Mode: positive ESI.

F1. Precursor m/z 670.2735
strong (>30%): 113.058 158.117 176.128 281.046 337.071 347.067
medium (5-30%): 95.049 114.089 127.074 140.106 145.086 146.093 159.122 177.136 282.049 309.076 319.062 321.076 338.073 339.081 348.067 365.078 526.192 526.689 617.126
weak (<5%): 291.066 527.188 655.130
Tentative formulas, best first: C31H44NO15+ (91% of fragment height); C38H40NO10+ (91% of fragment height). Elutes at 2.9 min.

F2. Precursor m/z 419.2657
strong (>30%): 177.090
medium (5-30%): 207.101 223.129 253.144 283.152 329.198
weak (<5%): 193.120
Tentatively COCCN(COC)c1nc(N(CCOC)COC)nc(N(COC)COC)n1 or a related isomer (C17H34N6O6, [M+H]+). Estimated probability 0.50. Elutes at 3.4 min.
Ranked candidates for C17H34N6O6 [M+H]+: COCCN(COC)c1nc(N(CCOC)COC)nc(N(COC)COC)n1: 0.41 | something else: 0.59

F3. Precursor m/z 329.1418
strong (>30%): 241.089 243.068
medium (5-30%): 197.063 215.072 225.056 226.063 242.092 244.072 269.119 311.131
Main product ions: 311.131 C19H19O4+, 269.119 C17H17O3+, 243.068 C14H11O4+, 241.089 C15H13O3+, 225.056 C14H9O3+, 215.072 C13H11O3+. Tentatively Metamycin A, CC(=O)C1c2cc3cccc(O)c3c(O)c2C(=O)CC1(O)C(C)C (C19H20O5, [M+H]+). Likely class: Naphthalenes. Estimated probability 0.56. Elutes at 4.4 min.
Ranked candidates for C19H20O5 [M+H]+: Metamycin A, CC(=O)C1c2cc3cccc(O)c3c(O)c2C(=O)CC1(O)C(C)C: 0.56 | something else: 0.44

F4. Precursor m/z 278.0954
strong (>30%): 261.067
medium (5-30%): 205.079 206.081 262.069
Likely calcium adduct ion: CaC12H18N2O3+. Estimated probability 0.52. Elutes at 3.5 min.

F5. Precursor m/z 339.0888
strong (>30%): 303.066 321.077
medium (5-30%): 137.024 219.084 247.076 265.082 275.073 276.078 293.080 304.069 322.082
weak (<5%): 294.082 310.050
Assigned ions: 321.077 C19H13O5+, 303.066 C19H11O4+, 293.080 C18H13O4+, 275.073 C18H11O3+. C19H15O6+; most likely C19H14O6 as [M+H]+. No structure assigned. Estimated probability 0.80. Elutes at 4.0 min.

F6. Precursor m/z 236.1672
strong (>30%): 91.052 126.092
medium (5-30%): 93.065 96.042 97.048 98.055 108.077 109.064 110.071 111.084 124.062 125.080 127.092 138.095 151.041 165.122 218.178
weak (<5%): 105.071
Tentative composition C14H22NO2+. A better scan would help confirm this. Estimated probability 0.76. Elutes at 3.1 min.

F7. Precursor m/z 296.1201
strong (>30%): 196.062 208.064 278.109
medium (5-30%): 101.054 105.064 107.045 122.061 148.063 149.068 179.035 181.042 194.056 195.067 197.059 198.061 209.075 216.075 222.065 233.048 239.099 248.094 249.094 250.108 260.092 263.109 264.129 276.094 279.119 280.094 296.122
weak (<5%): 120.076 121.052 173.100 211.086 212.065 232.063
Tentative formulas, best first: C17H15FN3O+ (85% of fragment height). Top candidate: [M+H]+ of C17H14FN3O. Under C17H15FN3O+: main product ions: 278.109 C17H13FN3+, 209.075 C15H10F+, 122.061 C7H8NO+. Mass differences fit H2O to 278.109. Elutes at 2.9 min.

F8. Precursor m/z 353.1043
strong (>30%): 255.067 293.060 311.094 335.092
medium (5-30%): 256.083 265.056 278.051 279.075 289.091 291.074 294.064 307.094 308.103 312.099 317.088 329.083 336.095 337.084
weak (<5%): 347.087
Mass differences fit H2O to 335.092, C2H2O to 311.094, CH2O2 to 307.094. Elutes at 3.9 min.

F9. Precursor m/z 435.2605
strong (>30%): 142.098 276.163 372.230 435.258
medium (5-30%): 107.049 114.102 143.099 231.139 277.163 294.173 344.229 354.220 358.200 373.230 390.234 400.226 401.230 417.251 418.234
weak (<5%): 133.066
Tentative formulas, best first: C20H36N4NaO5+ (97% of fragment height). Mass differences fit NH3 to 418.234. Elutes at 2.6 min.

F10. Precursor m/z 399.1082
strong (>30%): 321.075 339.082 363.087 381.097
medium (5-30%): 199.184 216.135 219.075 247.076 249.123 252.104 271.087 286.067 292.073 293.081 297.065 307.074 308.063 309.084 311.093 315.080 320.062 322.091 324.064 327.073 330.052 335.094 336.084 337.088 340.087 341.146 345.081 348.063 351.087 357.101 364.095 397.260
Assigned ions: 381.097 C21H17O7+, 363.087 C21H15O6+. Tentative composition C21H19O8+. Estimated probability 0.53. Elutes at 2.7 min.

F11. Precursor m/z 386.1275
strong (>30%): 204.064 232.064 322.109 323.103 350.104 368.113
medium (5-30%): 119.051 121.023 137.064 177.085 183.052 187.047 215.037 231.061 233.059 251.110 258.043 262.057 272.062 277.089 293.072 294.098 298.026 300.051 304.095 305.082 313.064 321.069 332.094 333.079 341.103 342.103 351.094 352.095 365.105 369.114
Fragments: 368.113 C20H18NO6+, 350.104 C20H16NO5+, 322.109 C19H16NO4+, 305.082 C19H13O4+, 277.089 C18H13O3+, 204.064 C11H10NO3+. Tentative composition C20H20NO7+. Estimated probability 0.57. Elutes at 3.4 min.

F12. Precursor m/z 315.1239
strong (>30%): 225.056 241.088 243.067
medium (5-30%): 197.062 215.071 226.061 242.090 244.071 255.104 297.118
C18H19O5+; most likely C18H18O5 as [M+H]+. No structure assigned. Estimated probability 0.85. Elutes at 3.9 min.
Ranked candidates for C18H18O5 [M+H]+: CCC1(O)CC(=O)c2c(cc3cccc(O)c3c2O)C1C(C)=O: 0.18 | something else: 0.82

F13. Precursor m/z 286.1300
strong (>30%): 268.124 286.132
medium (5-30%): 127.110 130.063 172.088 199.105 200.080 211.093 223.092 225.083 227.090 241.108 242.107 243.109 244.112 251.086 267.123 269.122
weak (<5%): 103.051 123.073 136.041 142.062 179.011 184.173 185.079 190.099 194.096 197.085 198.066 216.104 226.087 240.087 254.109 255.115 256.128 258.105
Mass differences fit CH3NO to 241.108, C2H6O to 240.087. Elutes at 2.6 min.

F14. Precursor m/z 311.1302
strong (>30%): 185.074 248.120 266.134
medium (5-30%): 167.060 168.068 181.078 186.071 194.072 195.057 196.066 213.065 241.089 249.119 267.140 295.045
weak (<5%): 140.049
Ion formula C19H19O4+; adduct and structure open. This ion alone may not settle the call. Some main peaks are unassigned, so the spectrum may be mixed. Elutes at 4.4 min.

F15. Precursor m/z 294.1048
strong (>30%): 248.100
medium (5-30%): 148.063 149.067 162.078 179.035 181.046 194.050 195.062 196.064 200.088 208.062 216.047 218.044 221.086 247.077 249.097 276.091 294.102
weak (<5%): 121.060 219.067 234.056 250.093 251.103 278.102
Main product ions: 276.091 C12H14N5OS+, 221.086 C10H13N4S+, 194.050 C7H8N5S+. Tentative composition C12H16N5O2S+. Elutes at 2.9 min.

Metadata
Study organism: Actinomyces
Acquired on: micrOTOF-Q II
Dataset: Marine Actinos including LomC and Lym standards
MassIVE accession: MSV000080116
